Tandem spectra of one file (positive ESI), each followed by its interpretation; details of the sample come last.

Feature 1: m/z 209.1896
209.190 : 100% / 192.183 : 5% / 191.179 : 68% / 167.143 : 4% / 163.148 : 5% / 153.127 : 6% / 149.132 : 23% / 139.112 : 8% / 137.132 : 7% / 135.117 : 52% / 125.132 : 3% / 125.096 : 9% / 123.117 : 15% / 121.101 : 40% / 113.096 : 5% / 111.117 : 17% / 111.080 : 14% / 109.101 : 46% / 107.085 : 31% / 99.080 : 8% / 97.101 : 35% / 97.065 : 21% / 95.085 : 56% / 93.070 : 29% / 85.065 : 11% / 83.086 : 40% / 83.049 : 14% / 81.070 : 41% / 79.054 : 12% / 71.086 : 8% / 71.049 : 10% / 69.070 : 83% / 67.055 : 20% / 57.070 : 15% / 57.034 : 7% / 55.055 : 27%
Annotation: Likely formula C14H26O2 ([M+H-H2O]+, ion C14H25O+). Likely class: Fatty Acyls. Estimated probability 0.89. Eluted at 417 s.
Annotated peaks: 209.190: precursor; 191.179: C14H23+ (loss of H2O); 167.143: C11H19O+ (loss of C3H6); 163.148: C12H19+ (loss of C2H6O); 153.127: C10H17O+ (loss of C4H8); 149.132: C11H17+ (loss of C3H8O); 139.112: C9H15O+ (loss of C5H10); 137.132: C10H17+ (loss of C4H8O); 135.117: C10H15+ (loss of C4H10O); 125.132: C9H17+ (loss of C5H8O); 125.096: C8H13O+ (loss of C6H12); 123.117: C9H15+ (loss of C5H10O); 121.101: C9H13+ (loss of C5H12O); 113.096: C7H13O+ (loss of C7H12); 111.117: C8H15+ (loss of C6H10O); 111.080: C7H11O+ (loss of C7H14); 109.101: C8H13+; 107.085: C8H11+; 99.080: C6H11O+; 97.101: C7H13+; 97.065: C6H9O+; 95.085: C7H11+; 93.070: C7H9+; 85.065: C5H9O+; 83.086: C6H11+; 83.049: C5H7O+; 81.070: C6H9+; 79.054: C6H7+; 71.086: C5H11+; 71.049: C4H7O+; 69.070: C5H9+; 67.055: C5H7+; 57.070: C4H9+; 57.034: C3H5O+; 55.055: C4H7+

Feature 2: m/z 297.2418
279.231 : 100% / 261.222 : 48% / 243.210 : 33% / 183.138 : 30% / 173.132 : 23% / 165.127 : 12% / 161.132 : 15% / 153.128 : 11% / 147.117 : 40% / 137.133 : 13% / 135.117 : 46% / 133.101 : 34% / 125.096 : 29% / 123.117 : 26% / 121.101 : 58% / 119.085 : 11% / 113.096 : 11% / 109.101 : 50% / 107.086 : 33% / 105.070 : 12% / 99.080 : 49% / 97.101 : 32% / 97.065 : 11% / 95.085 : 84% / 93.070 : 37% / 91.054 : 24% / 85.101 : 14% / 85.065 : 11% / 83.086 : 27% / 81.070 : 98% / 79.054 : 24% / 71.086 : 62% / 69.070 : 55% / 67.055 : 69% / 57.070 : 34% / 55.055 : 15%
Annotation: A weak lead: FA 18:1;O2, C18H34O4, [M+H-H2O]+. Estimated probability 0.54. Eluted at 410 s.
Annotated peaks: 279.231: C18H31O2+ (loss of H2O); 243.210: C18H27+ (loss of 3 H2O); 183.138: C11H19O2+; 165.127: C11H17O+; 161.132: C12H17+; 153.128: C10H17O+; 147.117: C11H15+; 137.133: C10H17+; 135.117: C10H15+; 133.101: C10H13+; 125.096: C8H13O+; 123.117: C9H15+; 121.101: C9H13+; 119.085: C9H11+; 113.096: C7H13O+; 109.101: C8H13+; 107.086: C8H11+; 105.070: C8H9+; 99.080: C6H11O+; 97.101: C7H13+; 97.065: C6H9O+; 95.085: C7H11+; 93.070: C7H9+; 91.054: C7H7+; 85.101: C6H13+; 85.065: C5H9O+; 83.086: C6H11+; 81.070: C6H9+; 79.054: C6H7+; 71.086: C5H11+; 69.070: C5H9+; 67.055: C5H7+; 57.070: C4H9+; 55.055: C4H7+

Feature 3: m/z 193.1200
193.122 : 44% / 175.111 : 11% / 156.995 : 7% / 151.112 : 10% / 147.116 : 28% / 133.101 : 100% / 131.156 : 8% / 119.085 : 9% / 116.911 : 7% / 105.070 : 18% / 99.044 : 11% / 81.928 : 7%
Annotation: Neutral losses: H2O to 175.111. Low-mass fragments fit 147.116 C11H15+, 119.085 C9H11+, 99.044 C5H7O2+. Eluted at 565 s.

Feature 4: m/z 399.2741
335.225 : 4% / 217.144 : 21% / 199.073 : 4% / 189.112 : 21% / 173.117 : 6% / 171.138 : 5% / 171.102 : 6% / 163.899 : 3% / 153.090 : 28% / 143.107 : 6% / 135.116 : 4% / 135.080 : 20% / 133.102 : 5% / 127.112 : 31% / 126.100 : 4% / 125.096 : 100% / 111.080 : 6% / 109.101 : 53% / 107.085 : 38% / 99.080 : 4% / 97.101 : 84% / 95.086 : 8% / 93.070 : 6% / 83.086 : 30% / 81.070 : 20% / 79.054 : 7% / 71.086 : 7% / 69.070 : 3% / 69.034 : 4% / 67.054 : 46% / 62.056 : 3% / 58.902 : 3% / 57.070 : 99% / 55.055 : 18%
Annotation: Formula candidates: C22H39O6+, score 0.68. If right, neutral C22H38O6, [M+H]+. Under C22H39O6+: fragment formulas: 217.144 C11H21O4+, 189.112 C9H17O4+, 173.117 C9H17O3+, 171.138 C10H19O2+, 171.102 C9H15O3+, 153.090 C9H13O2+, 143.107 C8H15O2+, 135.080 C9H11O+, 133.102 C10H13+, 127.112 C8H15O+, 125.096 C8H13O+, 111.080 C7H11O+, 109.101 C8H13+, 107.085 C8H11+, 99.080 C6H11O+, 97.101 C7H13+, 95.086 C7H11+, 93.070 C7H9+, 83.086 C6H11+, 81.070 C6H9+, 79.054 C6H7+, 71.086 C5H11+, 69.034 C4H5O+, 67.054 C5H7+, 57.070 C4H9+, 55.055 C4H7+. Eluted at 425 s.

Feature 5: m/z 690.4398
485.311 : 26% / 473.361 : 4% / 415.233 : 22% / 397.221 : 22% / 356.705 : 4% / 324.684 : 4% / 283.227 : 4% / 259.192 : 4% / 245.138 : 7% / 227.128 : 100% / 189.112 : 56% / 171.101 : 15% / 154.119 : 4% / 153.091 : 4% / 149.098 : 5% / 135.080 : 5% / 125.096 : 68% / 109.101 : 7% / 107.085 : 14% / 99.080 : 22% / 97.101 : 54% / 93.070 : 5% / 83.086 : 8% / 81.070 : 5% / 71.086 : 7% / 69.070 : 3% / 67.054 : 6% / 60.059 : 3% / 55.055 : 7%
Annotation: Low-mass fragments fit 171.101 C9H15O3+, 125.096 C8H13O+, 109.101 C8H13+, 107.085 C8H11+, 99.080 C6H11O+, 97.101 C7H13+, 83.086 C6H11+, 81.070 C6H9+, 71.086 C5H11+, 67.054 C5H7+, 55.055 C4H7+. Formula candidates: C35H64NO12+, score 0.41. Eluted at 432 s.

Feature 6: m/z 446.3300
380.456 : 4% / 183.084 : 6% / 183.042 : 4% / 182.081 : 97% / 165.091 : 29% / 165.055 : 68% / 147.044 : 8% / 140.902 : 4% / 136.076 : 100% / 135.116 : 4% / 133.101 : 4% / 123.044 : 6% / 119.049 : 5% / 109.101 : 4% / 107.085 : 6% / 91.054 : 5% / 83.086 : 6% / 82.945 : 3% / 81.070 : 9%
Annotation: Low-mass fragments fit 165.091 C10H13O2+, 136.076 C8H10NO+, 123.044 C7H7O2+, 107.085 C8H11+, 83.086 C6H11+, 81.070 C6H9+. Possible markers: 136.076 (tyrosine immonium). Formula candidates: C24H48NO4S+, score 0.48. Eluted at 455 s.

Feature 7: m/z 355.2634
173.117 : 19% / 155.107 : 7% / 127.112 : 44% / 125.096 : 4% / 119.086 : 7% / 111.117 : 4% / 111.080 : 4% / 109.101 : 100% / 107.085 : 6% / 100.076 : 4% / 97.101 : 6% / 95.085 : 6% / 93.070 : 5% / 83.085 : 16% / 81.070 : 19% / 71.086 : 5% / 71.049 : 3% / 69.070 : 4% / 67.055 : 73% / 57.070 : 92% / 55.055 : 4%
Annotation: Low-mass fragments fit 127.112 C8H15O+, 119.086 C9H11+, 109.101 C8H13+, 107.085 C8H11+, 97.101 C7H13+, 95.085 C7H11+, 83.085 C6H11+, 81.070 C6H9+, 71.086 C5H11+, 67.055 C5H7+, 57.070 C4H9+. Formula candidates: C24H35O2+, score 0.30. Eluted at 451 s.

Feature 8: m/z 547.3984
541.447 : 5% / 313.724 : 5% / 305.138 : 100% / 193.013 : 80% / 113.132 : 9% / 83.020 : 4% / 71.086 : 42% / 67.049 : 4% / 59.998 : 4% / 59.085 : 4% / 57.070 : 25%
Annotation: Likely formula C33H54O6 ([M+H]+, ion C33H55O6+). Likely class: Benzene and substituted derivatives. Estimated probability 1.00. Eluted at 610 s.
Annotated peaks: 305.138: C17H21O5+; 193.013: C9H5O5+; 113.132: C8H17+; 71.086: C5H11+; 59.085: C4H11+; 57.070: C4H9+
Structure candidates for C33H54O6 [M+H]+, most likely first: Tris(2-ethylhexyl)trimellitate, CCCCC(CC)COC(=O)c1ccc(C(=O)OCC(CC)CCCC)c(C(=O)OCC(CC)CCCC)c1 30%; tris(6-methylheptyl) benzene-1,2,4-tricarboxylate, CC(C)CCCCCOC(=O)c1ccc(C(=O)OCCCCCC(C)C)c(C(=O)OCCCCCC(C)C)c1 12%; trioctyl benzene-1,2,4-tricarboxylate, CCCCCCCCOC(=O)c1ccc(C(=O)OCCCCCCCC)c(C(=O)OCCCCCCCC)c1 11%; tris(2-ethylhexyl) benzene-1,2,3-tricarboxylate, CCCCC(CC)COC(=O)c1cccc(C(=O)OCC(CC)CCCC)c1C(=O)OCC(CC)CCCC 4%; tris(6-methylheptyl) benzene-1,2,3-tricarboxylate, CC(C)CCCCCOC(=O)c1cccc(C(=O)OCCCCCC(C)C)c1C(=O)OCCCCCC(C)C 4%; something else 39%

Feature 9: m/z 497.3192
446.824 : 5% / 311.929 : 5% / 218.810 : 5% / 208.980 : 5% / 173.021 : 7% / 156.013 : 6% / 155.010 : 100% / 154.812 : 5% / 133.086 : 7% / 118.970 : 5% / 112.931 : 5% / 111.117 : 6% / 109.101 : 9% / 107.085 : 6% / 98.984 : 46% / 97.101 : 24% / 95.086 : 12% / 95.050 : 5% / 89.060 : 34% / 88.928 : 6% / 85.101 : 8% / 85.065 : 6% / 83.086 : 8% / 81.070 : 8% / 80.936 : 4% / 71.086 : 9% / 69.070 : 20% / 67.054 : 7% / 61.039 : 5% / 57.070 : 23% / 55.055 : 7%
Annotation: Low-mass fragments fit 133.086 C6H13O3+, 111.117 C8H15+, 109.101 C8H13+, 107.085 C8H11+, 97.101 C7H13+, 95.086 C7H11+, 89.060 C4H9O2+, 85.101 C6H13+, 85.065 C5H9O+, 83.086 C6H11+, 81.070 C6H9+, 71.086 C5H11+, 69.070 C5H9+, 67.054 C5H7+, 55.055 C4H7+. Possible markers: 89.060 (polyethylene glycol unit). Eluted at 452 s.

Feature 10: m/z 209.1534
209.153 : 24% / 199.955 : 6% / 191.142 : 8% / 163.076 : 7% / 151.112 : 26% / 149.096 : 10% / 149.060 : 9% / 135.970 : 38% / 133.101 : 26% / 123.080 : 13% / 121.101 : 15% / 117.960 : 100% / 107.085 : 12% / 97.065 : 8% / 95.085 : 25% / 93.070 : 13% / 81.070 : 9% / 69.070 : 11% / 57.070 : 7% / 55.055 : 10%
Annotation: Likely formula C13H20O2 ([M+H]+, ion C13H21O2+). Estimated probability 0.75. Eluted at 462 s.
Annotated peaks: 209.153: precursor; 191.142: C13H19O+ (loss of H2O); 151.112: C10H15O+ (loss of C3H6O); 149.096: C10H13O+ (loss of C3H8O); 133.101: C10H13+ (loss of C3H8O2); 123.080: C8H11O+ (loss of C5H10O); 121.101: C9H13+ (loss of C4H8O2); 107.085: C8H11+; 97.065: C6H9O+; 95.085: C7H11+; 93.070: C7H9+; 81.070: C6H9+; 69.070: C5H9+; 57.070: C4H9+; 55.055: C4H7+

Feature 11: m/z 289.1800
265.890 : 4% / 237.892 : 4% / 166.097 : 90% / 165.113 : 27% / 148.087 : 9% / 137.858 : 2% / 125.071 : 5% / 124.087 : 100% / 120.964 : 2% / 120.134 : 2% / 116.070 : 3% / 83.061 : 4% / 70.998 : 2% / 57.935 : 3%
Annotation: Low-mass fragments fit 124.087 C6H10N3+. Formula candidates: C11H25N6OS+, score 0.32. Eluted at 710 s.

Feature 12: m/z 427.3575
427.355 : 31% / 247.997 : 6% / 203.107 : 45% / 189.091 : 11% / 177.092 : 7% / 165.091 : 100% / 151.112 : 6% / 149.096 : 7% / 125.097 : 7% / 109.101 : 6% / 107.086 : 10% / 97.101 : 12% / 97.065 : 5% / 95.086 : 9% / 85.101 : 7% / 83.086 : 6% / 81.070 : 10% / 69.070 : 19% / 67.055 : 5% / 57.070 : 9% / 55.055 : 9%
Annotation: Tentatively CC(C)=CCCC(C)=CCCC(C)CCCC1(C)CCc2c(C)c(O)c(C)c(C)c2O1 or a related isomer (C29H46O2, [M+H]+). Likely class: Prenol lipids. Estimated probability 0.51. Eluted at 452 s.
Annotated peaks: 427.355: precursor; 203.107: C13H15O2+; 189.091: C12H13O2+; 177.092: C11H13O2+; 165.091: C10H13O2+; 151.112: C10H15O+; 149.096: C10H13O+; 125.097: C8H13O+; 109.101: C8H13+; 107.086: C8H11+; 97.101: C7H13+; 97.065: C6H9O+; 95.086: C7H11+; 85.101: C6H13+; 83.086: C6H11+; 81.070: C6H9+; 69.070: C5H9+; 67.055: C5H7+; 57.070: C4H9+; 55.055: C4H7+
Structure candidates for C29H46O2 [M+H]+, most likely first: CC(C)=CCCC(C)=CCCC(C)CCCC1(C)CCc2c(C)c(O)c(C)c(C)c2O1 29%; something else 71%

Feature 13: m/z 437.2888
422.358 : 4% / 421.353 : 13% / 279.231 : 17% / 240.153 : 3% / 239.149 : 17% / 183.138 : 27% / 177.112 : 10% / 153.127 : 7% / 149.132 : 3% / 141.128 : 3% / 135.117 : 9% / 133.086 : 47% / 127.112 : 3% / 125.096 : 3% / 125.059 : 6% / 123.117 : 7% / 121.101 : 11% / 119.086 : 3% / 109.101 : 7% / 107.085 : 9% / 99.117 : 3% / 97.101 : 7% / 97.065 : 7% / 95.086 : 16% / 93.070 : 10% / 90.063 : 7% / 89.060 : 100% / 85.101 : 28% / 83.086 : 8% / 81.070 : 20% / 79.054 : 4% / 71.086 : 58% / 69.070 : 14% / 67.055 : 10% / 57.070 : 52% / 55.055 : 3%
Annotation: Tentative composition C25H41O6+. Another ion of the same compound would help confirm this. Estimated probability 0.59. Eluted at 426 s.
Annotated peaks: 279.231: C18H31O2+; 239.149: C10H23O6+; 183.138: C11H19O2+; 153.127: C10H17O+; 135.117: C10H15+; 125.059: C7H9O2+; 123.117: C9H15+; 121.101: C9H13+; 109.101: C8H13+; 107.085: C8H11+; 97.101: C7H13+; 97.065: C6H9O+; 95.086: C7H11+; 93.070: C7H9+; 85.101: C6H13+; 83.086: C6H11+; 81.070: C6H9+; 71.086: C5H11+; 69.070: C5H9+; 67.055: C5H7+; 57.070: C4H9+

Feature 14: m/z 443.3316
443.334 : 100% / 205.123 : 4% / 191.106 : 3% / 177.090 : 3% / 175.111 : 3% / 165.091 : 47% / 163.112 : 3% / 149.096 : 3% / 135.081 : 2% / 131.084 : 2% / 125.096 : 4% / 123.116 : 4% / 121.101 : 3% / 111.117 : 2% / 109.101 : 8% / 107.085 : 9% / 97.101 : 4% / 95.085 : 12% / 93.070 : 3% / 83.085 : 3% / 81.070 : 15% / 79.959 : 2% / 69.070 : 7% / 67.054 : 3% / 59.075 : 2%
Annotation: Tentative composition C23H48NaO6+. Another ion of the same compound would help confirm this. Estimated probability 0.69. Eluted at 424 s.
Annotated peaks: 443.334: precursor; 175.111: C12H15O+; 165.091: C10H13O2+; 163.112: C11H15O+; 149.096: C10H13O+; 135.081: C9H11O+; 125.096: C8H13O+; 123.116: C9H15+; 121.101: C9H13+; 111.117: C8H15+; 109.101: C8H13+; 107.085: C8H11+; 97.101: C7H13+; 95.085: C7H11+; 93.070: C7H9+; 83.085: C6H11+; 81.070: C6H9+; 69.070: C5H9+; 67.054: C5H7+

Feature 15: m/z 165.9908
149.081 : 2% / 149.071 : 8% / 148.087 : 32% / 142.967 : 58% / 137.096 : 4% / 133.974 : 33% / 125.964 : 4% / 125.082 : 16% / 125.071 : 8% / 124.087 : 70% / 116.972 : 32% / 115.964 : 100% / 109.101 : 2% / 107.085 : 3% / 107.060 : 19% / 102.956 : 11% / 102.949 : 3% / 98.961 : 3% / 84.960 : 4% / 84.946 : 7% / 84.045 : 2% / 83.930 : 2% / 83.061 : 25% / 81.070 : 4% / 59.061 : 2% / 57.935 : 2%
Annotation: No annotation. Eluted at 490 s.

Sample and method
Sample origin: Homo sapiens
MS platform: Q Exactive
Preparation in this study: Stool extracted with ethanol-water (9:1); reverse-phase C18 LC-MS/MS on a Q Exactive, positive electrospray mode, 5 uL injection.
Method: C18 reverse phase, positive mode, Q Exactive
Time: visit 2
Extract: ethanol-water (9:1)
Material: stool
Treatment: sleep restriction/sleep loss
Title: ONR Primary - Stool
